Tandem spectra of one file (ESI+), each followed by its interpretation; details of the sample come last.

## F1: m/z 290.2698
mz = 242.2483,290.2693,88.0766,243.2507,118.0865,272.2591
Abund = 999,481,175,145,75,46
label = C15H32NO+ (loss of CH4O2),C16H36NO3+ (precursor),C4H10NO+,-,C5H12NO2+,C16H34NO2+ (loss of H2O)
Annotation: C16H36NO3+; most likely C16H35NO3 as [M+H]+. No structure assigned. Likely class: Organonitrogen compounds. Confidence 0.81. Elutes at 5.8 min.
Possible structures for C16H35NO3 [M+H]+ (probability): N,N-bis(2-hydroxyethyl)dodecan-1-amine oxide, CCCCCCCCCCCC[N+]([O-])(CCO)CCO: 0.46; none of these: 0.54

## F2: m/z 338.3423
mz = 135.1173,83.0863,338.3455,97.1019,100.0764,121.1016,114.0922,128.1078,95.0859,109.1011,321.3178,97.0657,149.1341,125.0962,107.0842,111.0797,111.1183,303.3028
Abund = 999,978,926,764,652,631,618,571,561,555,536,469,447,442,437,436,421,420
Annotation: Ranked ion formulas (unconfirmed): C22H44NO+, score 0.89. Top candidate: [M+H]+ of C22H43NO. Assuming C22H44NO+: main product ions: 303.3028 C22H39+, 135.1173 C10H15+, 128.1078 C7H14NO+, 125.0962 C8H13O+, 121.1016 C9H13+, 114.0922 C6H12NO+, 111.0797 C7H11O+, 109.1011 C8H13+, 100.0764 C5H10NO+, 97.1019 C7H13+, 97.0657 C6H9O+, 95.0859 C7H11+, 83.0863 C6H11+. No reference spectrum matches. Elutes at 9.7 min.

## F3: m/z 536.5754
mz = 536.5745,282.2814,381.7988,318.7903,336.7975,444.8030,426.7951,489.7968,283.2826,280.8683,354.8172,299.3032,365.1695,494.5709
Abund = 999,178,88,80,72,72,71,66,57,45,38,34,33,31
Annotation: Likely inorganic or metal-containing ion. Confidence 0.80. Elutes at 10.9 min.

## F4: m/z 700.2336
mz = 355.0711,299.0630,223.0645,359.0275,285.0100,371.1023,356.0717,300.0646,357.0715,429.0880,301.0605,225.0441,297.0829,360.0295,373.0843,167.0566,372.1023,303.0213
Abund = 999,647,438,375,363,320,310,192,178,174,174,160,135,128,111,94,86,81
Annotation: Likely siloxane background ion. Confidence 0.95. Elutes at 11.2 min.

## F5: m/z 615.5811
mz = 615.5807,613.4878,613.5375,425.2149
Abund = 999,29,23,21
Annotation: The ion is C38H76N2NaO2+. Another ion of the same compound would help confirm this. Elutes at 11.8 min.

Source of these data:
MS platform: maXis
Method: C18 RP-UHPLC, positive polarity, maXis Impact
Run type: blank
Dataset: GFOP - Food - Plate18 fermentedLQ
Tags: Global FoodOmics, GFOP, food, fermented, liquid, beverage
Accession: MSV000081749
